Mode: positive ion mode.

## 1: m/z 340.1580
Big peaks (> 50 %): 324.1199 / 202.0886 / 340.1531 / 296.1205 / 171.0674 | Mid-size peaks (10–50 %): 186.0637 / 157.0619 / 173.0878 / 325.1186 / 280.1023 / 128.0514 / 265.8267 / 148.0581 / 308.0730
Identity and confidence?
[M+H]+ of C20H21NO4; best candidate, uncertain: papaverine, COc1ccc(Cc2nccc3cc(OC)c(OC)cc23)cc1OC. Some main peaks are unassigned, so the spectrum may be mixed. RT = 3.5 min

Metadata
Acquired on: maXis
Run details: run type: standard; dose: 10 µM; extract: methanol
Project: NIH Pharmacologically Active Library
Accession: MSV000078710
